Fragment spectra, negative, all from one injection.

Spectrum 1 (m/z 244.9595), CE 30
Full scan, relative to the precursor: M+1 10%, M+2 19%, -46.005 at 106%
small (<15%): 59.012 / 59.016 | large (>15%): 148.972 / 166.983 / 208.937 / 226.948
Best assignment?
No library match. Formula: undetermined. Precursor loses H2O to 226.948, 2 H2O to 208.937. Retention time: 9.7 min.

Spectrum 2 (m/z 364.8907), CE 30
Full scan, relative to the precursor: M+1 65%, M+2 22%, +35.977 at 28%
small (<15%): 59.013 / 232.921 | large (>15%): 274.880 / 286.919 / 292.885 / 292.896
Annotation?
Likely inorganic or metal-containing ion. Retention time: 9.7 min.

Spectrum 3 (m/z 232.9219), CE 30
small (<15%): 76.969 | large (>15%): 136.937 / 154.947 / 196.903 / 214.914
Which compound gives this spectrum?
Likely inorganic or metal-containing ion. Retention time: 9.7 min.

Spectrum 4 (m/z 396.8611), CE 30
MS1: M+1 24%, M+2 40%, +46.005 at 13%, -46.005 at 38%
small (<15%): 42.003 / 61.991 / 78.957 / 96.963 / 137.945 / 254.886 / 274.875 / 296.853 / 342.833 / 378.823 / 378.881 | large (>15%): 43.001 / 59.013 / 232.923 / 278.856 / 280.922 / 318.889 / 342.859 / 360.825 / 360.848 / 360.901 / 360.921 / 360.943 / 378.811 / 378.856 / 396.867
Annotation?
Likely inorganic or metal-containing ion. This scan alone may not settle the call. Retention time: 9.8 min.

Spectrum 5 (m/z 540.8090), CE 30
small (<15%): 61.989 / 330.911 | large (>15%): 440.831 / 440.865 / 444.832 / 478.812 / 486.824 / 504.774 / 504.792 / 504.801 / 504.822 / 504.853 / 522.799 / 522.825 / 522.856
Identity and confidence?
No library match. Formula: undetermined. Precursor loses H2O to 522.799, 2 H2O to 504.792. Retention time: 9.8 min.

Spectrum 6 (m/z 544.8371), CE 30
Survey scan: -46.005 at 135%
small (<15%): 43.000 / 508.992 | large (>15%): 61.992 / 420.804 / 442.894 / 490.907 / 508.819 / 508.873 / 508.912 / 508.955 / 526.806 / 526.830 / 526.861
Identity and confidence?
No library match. Formula: undetermined. Precursor loses H2O to 526.830, 2 H2O to 508.819. Retention time: 9.9 min.

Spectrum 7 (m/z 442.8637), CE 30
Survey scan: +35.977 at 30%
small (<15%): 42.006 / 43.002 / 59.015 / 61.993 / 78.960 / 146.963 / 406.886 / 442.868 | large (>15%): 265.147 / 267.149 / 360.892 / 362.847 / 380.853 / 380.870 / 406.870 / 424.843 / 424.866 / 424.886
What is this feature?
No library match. Formula: undetermined. Precursor loses HCl to 406.886. Low-mass fragments fit 59.015 C2H3O2-. Retention time: 10.0 min.

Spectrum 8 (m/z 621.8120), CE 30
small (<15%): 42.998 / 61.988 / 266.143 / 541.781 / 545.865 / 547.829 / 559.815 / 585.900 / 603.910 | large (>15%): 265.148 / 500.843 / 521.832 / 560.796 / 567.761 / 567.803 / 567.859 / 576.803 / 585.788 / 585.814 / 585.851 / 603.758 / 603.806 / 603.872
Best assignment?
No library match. Formula: undetermined. Precursor loses 2 H2O to 585.788. The spectrum may be mixed. Retention time: 10.0 min.

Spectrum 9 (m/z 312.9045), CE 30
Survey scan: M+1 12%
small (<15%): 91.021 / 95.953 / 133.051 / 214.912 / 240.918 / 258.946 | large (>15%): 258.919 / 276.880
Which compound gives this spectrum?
Likely inorganic or metal-containing ion. This scan alone may not settle the call. Retention time: 10.0 min.

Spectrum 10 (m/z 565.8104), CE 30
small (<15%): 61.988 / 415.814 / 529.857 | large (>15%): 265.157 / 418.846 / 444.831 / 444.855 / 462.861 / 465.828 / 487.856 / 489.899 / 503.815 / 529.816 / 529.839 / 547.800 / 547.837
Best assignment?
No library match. Formula: undetermined. Precursor loses H2O to 547.800, HCl to 529.839. Retention time: 10.1 min.

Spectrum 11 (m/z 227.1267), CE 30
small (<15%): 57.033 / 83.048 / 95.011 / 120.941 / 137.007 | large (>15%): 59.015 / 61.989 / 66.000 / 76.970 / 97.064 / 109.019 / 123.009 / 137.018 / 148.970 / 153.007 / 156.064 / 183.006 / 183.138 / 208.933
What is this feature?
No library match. Formula: undetermined. Precursor loses CO2 to 183.138. Low-mass fragments fit 59.015 C2H3O2-. The spectrum may be mixed. Retention time: 10.3 min.

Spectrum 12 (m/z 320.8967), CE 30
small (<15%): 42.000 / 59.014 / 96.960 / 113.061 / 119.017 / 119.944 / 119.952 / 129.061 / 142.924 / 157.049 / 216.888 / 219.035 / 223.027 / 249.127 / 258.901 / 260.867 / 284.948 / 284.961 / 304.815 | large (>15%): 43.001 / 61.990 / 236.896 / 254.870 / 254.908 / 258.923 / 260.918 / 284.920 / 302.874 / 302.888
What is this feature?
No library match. Formula: undetermined. Precursor loses H2O to 302.888, HCl to 284.920. Retention time: 10.5 min.

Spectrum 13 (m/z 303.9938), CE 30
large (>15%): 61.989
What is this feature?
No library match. Formula candidates: C10H10NO6S2- (93% of fragment height). The spectrum may be mixed. Retention time: 10.6 min.

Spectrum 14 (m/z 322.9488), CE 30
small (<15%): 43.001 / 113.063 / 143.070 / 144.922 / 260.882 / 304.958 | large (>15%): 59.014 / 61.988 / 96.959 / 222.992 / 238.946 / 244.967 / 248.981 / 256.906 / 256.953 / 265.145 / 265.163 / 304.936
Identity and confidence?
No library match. Formula: undetermined. Precursor loses H2O to 304.936. Low-mass fragments fit 59.014 C2H3O2-. The spectrum may be mixed. Retention time: 10.6 min.

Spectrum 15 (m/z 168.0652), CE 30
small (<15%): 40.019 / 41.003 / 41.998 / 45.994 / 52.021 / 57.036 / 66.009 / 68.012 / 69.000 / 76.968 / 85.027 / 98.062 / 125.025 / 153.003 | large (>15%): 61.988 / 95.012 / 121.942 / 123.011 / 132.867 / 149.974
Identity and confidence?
Ion formula probably C8H10NO3-. Some main peaks are unassigned, so the spectrum may be mixed. The spectrum may be mixed. Retention time: 10.7 min.

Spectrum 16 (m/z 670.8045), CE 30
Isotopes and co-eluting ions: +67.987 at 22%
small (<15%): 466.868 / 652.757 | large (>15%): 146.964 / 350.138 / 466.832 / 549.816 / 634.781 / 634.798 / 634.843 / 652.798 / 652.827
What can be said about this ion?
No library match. Formula: undetermined. Precursor loses H2O to 652.798, 2 H2O to 634.781. Retention time: 10.7 min.

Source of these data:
MS platform: ABI Sciex 6600 TripleTOF
Preparation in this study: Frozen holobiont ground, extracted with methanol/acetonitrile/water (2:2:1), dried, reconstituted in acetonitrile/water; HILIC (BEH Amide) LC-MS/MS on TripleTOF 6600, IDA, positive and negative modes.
Method: HILIC, negative mode
Run type: pooled QC
This injection: material: Holobiont; sample source: holobiont; chromatography: HILIC; ACQUITY UPLC BEH Amide (100 x 2.1mm,1.7um)
Project: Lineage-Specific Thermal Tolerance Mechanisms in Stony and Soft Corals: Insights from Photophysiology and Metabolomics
